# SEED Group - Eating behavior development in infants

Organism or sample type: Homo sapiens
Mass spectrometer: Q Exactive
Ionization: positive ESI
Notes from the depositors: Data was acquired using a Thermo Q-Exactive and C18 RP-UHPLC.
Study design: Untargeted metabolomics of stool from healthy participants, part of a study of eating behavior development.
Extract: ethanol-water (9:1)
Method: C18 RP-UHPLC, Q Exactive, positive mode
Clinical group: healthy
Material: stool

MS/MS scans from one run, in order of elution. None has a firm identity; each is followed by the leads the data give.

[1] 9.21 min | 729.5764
59.0496 : 13 C3H7O+
76.0395 : 21 C2H6NO2+
81.0700 : 4
89.0597 : 4
95.0853 : 5 C7H11+
121.1015 : 5 C9H13+
135.1168 : 4 C10H15+
147.1170 : 4 C11H15+
149.1327 : 10 C11H17+
158.0814 : 16 C7H12NO3+
161.1323 : 9 C12H17+
175.1481 : 11 C13H19+
177.1273 : 5 C12H17O+
201.1633 : 23 C15H21+
215.1796 : 14 C16H23+
227.1798 : 4
227.2010 : 17 C14H27O2+
255.2322 : 15 C16H31O2+
321.2570 : 16 C24H33+
339.2680 : 25 C24H35O+
414.3009 : 100 C26H40NO3+
415.3034 : 11
Assignment: C44H77N2O6+; most likely C44H73NO6 as [M+NH4]+. No structure assigned. Likely class: Steroids and steroid derivatives. (p = 0.76).
Chance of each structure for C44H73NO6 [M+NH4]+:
- CCCCCC=CCC=CCCCCCCCC(=O)OC1CCC2(C)C(CCC3C2CC(O)C2(C)C(C(C)CCC(=O)NCC(=O)O)CCC32)C1: 0.21
- CCCCCC=CCC=CCCCCCCCC(=O)OC1CCC2(C)C(C1)CC(O)C1C2CCC2(C)C(C(C)CCC(=O)NCC(=O)O)CCC12 (in silico): 0.06
- other: 0.73

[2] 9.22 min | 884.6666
57.0703 : 2
71.0858 : 1
85.1012 : 1
89.0597 : 2
95.0855 : 2
171.1379 : 3
199.1691 : 19 C12H23O2+
227.2006 : 100 C14H27O2+
228.2039 : 6
255.2316 : 17 C16H31O2+
256.2352 : 1
271.2266 : 1
283.2627 : 2
Assignment: C46H94NO14+; most likely C46H90O14 as [M+NH4]+. No structure assigned. (p = 0.95).
Chance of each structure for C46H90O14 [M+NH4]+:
- CCCCCCCCCCCC(=O)OCCOCCOCCOCCOCCOCCOCCOCCOCCOCCOCCOC(=O)CCCCCCCCCCC: 0.30
- CCCCCCCCCCCCCC(=O)OCCOCCOCCOCCOCCOCCOCCOCCOCCOCCOCCOC(=O)CCCCCCCCC (in silico): 0.08
- other: 0.62

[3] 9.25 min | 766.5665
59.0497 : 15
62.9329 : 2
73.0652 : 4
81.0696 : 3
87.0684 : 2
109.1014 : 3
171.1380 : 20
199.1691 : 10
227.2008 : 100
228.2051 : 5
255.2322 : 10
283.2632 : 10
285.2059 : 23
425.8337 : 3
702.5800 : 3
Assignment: Fragments with one fitting formula: 171.1380 C10H19O2+, 59.0497 C3H7O+. Formula: undetermined. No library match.

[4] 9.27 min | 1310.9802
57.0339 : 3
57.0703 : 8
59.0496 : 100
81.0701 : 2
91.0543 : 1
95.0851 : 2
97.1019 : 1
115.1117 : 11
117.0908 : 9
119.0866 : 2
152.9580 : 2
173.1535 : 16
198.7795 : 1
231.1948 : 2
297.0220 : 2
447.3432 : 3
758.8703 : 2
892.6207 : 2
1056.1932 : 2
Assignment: Fragments with one fitting formula: 115.1117 C7H15O+, 59.0496 C3H7O+, 57.0703 C4H9+. Formula: undetermined. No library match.

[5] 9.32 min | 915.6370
57.0342 : 6 C3H5O+
58.0052 : 5
59.0496 : 100 C3H7O+
69.0705 : 8 C5H9+
81.0313 : 8 C3H6NaO+
81.0700 : 11 C6H9+
81.9984 : 6
87.0440 : 12 C4H7O2+
115.0747 : 9 C6H11O2+
117.0908 : 42 C6H13O2+
476.8173 : 8
853.3017 : 8
912.5481 : 8
Assignment: Ion formula probably C48H92NaO14+. This ion alone may not settle the call. (p = 0.54)

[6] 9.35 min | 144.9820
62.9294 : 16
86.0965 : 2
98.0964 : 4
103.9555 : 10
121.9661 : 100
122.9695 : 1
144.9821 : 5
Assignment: Likely inorganic or metal-containing ion. (p = 0.80)

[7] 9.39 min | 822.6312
59.0496 : 32 C3H7O+
81.0704 : 6 C6H9+
171.1381 : 100 C10H19O2+
280.8662 : 7
309.2759 : 70
322.2760 : 7
352.2686 : 8 C17H38NO6+
480.3110 : 9
Assignment: Ion formula probably C44H88NO12+. (p = 0.66)

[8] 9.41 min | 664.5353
57.0703 : 2
95.0856 : 1
171.1379 : 4 C10H19O2+
199.1691 : 11 C12H23O2+
227.2007 : 100 C14H27O2+
228.2039 : 6
255.2317 : 11 C16H31O2+
283.2625 : 4
Assignment: Tentatively CCCCCCCCCCCCCCCC(=O)OCCOCCOCCOCCOCCOCCOC(=O)CCCCCCC or a related isomer (C36H70O9, [M+NH4]+). (p = 0.52).
Chance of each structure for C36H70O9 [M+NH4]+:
- CCCCCCCCCCCCCCCC(=O)OCCOCCOCCOCCOCCOCCOC(=O)CCCCCCC: 0.29
- CCCCCCCCCCCC(=O)OCCOCCOCCOCCOCCOCCOC(=O)CCCCCCCCCCC: 0.28
- CCCCCCCCCCCCCC(=O)OCCOCCOCCOCCOCCOCCOC(=O)CCCCCCCCC (in silico): 0.04
- other: 0.39

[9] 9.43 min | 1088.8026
57.0704 : 4 C4H9+
59.0496 : 2
67.0545 : 2
69.0701 : 2
71.0859 : 3
81.0699 : 3
85.1012 : 2
87.0440 : 2
89.0598 : 4 C4H9O2+
95.0855 : 4
109.1012 : 1
117.0907 : 1
133.0858 : 2
199.1691 : 20 C12H23O2+
227.2006 : 100 C14H27O2+
228.2035 : 4
255.2317 : 94 C16H31O2+
256.2358 : 6
283.2626 : 20 C18H35O2+
Assignment: Ion formula probably C56H114NO18+. (p = 0.58).
Chance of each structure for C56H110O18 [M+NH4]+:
- CCCCCCCCCCCCCC(=O)OCCOCCOCCOCCOCCOCCOCCOCCOCCOCCOCCOCCOCCOCCOCCOC(=O)CCCCCCCCCCC (in silico): 0.18
- other: 0.82

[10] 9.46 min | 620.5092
57.0703 : 2
71.0857 : 1
95.0852 : 1
171.1379 : 20 C10H19O2+
172.1413 : 1
199.1691 : 14 C12H23O2+
227.2007 : 100 C14H27O2+
228.2041 : 7
255.2316 : 14 C16H31O2+
283.2626 : 19 C18H35O2+
284.2660 : 1
Assignment: Tentatively CCCCCCCCCCCCCCCC(=O)OCCOCCOCCOCCOCCOC(=O)CCCCCCC or a related isomer (C34H66O8, [M+NH4]+). Likely class: Fatty Acyls. (p = 0.52).
Chance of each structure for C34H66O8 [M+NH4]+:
- CCCCCCCCCCCC(=O)OCCOCCOCCOCCOCCOC(=O)CCCCCCCCCCC: 0.30
- CCCCCCCCCCCCCCCC(=O)OCCOCCOCCOCCOCCOC(=O)CCCCCCC: 0.30
- CCCCCCCCCCCCCCCC(=O)OCCOCCOCCOCCOCCOC(=O)C(CC)CCCC: 0.04
- other: 0.36

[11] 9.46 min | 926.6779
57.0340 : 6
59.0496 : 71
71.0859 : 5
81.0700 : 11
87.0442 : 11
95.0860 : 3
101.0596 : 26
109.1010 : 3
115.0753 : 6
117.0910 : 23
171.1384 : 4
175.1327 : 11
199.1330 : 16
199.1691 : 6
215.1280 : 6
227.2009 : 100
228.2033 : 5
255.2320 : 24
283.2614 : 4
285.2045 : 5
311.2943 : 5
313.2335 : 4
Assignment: Fragments with one fitting formula: 117.0910 C6H13O2+, 115.0753 C6H11O2+, 101.0596 C5H9O2+, 87.0442 C4H7O2+, 81.0700 C6H9+, 59.0496 C3H7O+, 57.0340 C3H5O+. Formula: undetermined. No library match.

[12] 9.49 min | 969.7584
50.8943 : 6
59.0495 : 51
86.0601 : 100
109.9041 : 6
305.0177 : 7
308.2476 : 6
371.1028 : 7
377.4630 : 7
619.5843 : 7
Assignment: Fragments with one fitting formula: 86.0601 C4H8NO+, 59.0495 C3H7O+. Formula: undetermined. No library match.

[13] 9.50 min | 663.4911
59.0495 : 28 C3H7O+
72.0446 : 3 C3H6NO+
81.0702 : 3 C6H9+
110.0215 : 3 C3H5NNaO2+
117.0545 : 7 C5H9O3+
117.0906 : 5 C6H13O2+
128.0320 : 18 C3H7NNaO3+
196.1852 : 3
227.2003 : 6 C14H27O2+
334.2344 : 11 C18H33NNaO3+
403.2549 : 3 C21H36N2NaO4+
421.2677 : 21 C21H38N2NaO5+
576.4603 : 16
645.4805 : 4 C36H66N2NaO6+ (loss of H2O)
663.4921 : 100 C36H68N2NaO7+ precursor
Assignment: Tentatively Topostin D (D640), CCCCCCCCCCCCCC(CC(=O)NCC(=O)NC(CO)C(=O)O)OC(=O)CCCCCCCCCCCC(C)C or a related isomer (C36H68N2O7, [M+Na]+). Likely class: Carboxylic acids and derivatives. (p = 0.52).
Chance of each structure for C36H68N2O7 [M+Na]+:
- CC(C)CCCCCCCCCCCC(=O)OC(CCCCCCCCCCC(C)C)CC(=O)NCC(=O)NC(CO)C(=O)O: 0.30
- Topostin D (D640), CCCCCCCCCCCCCC(CC(=O)NCC(=O)NC(CO)C(=O)O)OC(=O)CCCCCCCCCCCC(C)C: 0.10
- NAGlySer 15:0/16:0, CCCCCCCCCCCCCCC(=O)OC(CCCCCCCC)CCCCCCC(=O)NCC(=O)NC(CO)C(=O)O: 0.08
- other: 0.52
